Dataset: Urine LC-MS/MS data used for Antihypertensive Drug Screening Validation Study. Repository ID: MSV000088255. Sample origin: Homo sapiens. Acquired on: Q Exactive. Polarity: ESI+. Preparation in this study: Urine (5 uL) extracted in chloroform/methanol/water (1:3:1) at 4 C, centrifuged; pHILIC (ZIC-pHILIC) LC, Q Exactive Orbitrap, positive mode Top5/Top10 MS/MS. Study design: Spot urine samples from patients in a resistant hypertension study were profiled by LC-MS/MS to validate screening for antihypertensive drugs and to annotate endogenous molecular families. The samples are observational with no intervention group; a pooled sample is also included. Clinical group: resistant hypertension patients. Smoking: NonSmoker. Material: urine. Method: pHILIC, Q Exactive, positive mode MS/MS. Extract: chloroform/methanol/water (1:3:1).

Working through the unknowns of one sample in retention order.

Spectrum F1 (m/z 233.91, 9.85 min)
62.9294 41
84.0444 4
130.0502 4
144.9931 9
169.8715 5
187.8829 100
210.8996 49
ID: Likely inorganic or metal-containing ion. (p = 0.80)

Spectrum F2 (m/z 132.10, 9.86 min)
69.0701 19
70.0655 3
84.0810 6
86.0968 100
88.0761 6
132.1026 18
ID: Fragments with one fitting formula: 88.0761 C4H10NO+. No confident formula. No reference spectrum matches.

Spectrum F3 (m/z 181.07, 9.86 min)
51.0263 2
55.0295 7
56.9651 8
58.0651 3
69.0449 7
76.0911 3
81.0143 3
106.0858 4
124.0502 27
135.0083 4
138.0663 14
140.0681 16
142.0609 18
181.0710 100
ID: Fragments with one fitting formula: 142.0609 C5H8N3O2+, 124.0502 C5H6N3O+, 69.0449 C3H5N2+, 58.0651 C3H8N+, 55.0295 C2H3N2+. No confident formula. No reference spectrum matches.

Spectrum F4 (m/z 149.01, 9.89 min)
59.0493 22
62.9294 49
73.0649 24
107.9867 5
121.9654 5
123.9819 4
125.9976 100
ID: No confident formula. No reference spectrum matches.

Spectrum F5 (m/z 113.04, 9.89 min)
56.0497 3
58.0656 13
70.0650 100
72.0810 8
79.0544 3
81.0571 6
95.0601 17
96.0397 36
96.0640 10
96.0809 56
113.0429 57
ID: No confident formula. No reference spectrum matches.

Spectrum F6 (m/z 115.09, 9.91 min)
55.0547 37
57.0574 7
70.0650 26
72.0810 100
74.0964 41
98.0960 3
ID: No confident formula. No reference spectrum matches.

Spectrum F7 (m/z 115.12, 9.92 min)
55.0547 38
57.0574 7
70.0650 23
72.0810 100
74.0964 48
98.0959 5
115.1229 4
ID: No confident formula. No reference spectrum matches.

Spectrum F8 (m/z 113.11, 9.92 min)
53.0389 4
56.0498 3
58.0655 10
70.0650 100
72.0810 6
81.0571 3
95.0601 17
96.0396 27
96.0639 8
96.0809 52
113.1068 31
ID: No confident formula. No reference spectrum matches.

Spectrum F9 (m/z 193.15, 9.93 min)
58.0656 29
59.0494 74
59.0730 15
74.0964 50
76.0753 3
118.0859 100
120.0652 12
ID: Fragments with one fitting formula: 74.0964 C4H12N+, 58.0656 C3H8N+. No confident formula. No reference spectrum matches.

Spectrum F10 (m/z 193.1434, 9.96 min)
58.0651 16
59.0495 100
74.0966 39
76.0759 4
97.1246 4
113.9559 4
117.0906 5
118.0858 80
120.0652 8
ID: Fragments with one fitting formula: 120.0652 C4H10NO3+, 118.0858 C5H12NO2+, 117.0906 C6H13O2+, 74.0966 C4H12N+, 59.0495 C3H7O+, 58.0651 C3H8N+. No confident formula. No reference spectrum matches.

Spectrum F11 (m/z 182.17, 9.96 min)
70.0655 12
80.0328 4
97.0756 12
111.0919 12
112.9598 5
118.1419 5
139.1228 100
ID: No confident formula. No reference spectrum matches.

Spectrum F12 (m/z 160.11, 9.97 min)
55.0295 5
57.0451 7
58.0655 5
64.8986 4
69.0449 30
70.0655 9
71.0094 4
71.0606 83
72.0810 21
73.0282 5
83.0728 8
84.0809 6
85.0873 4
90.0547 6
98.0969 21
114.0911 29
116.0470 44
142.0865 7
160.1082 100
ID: Fragments with one fitting formula: 98.0969 C6H12N+, 84.0809 C5H10N+, 72.0810 C4H10N+, 71.0606 C3H7N2+, 70.0655 C4H8N+, 69.0449 C3H5N2+, 58.0655 C3H8N+, 57.0451 C2H5N2+, 55.0295 C2H3N2+. No confident formula. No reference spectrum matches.

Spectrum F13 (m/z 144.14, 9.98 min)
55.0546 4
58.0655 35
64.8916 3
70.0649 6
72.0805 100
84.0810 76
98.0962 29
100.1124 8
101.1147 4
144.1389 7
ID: Fragments with one fitting formula: 100.1124 C6H14N+, 98.0962 C6H12N+, 84.0810 C5H10N+, 72.0805 C4H10N+, 70.0649 C4H8N+, 58.0655 C3H8N+. Possible markers: 84.0810 (lysine or pipecolate immonium). No confident formula. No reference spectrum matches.

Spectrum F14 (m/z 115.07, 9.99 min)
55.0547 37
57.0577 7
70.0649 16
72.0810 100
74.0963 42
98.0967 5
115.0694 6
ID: No confident formula. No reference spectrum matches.

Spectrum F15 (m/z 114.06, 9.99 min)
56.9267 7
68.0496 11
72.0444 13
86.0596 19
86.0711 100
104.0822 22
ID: No confident formula. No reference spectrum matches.

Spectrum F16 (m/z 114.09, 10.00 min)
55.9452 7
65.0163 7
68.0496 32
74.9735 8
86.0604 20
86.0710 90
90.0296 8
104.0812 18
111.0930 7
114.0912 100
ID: Fragments with one fitting formula: 86.0710 C3H8N3+, 86.0604 C4H8NO+, 68.0496 C4H6N+. No confident formula. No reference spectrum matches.

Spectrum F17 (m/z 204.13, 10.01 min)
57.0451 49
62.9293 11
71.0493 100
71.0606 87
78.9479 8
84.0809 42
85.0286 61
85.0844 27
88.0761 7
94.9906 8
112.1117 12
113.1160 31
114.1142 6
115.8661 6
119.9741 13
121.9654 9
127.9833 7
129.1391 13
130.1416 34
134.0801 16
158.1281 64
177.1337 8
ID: Fragments with one fitting formula: 129.1391 C7H17N2+, 57.0451 C2H5N2+. No confident formula. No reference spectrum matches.

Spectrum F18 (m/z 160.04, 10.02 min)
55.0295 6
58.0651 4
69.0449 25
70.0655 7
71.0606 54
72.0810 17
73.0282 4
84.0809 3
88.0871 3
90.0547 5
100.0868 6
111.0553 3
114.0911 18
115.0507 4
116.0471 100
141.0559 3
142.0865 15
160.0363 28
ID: Fragments with one fitting formula: 71.0606 C3H7N2+, 69.0449 C3H5N2+, 55.0295 C2H3N2+. No confident formula. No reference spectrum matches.

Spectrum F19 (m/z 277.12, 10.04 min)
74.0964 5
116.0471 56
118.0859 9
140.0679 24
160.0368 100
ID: Fragments with one fitting formula: 118.0859 C5H12NO2+, 74.0964 C4H12N+. No confident formula. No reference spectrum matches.
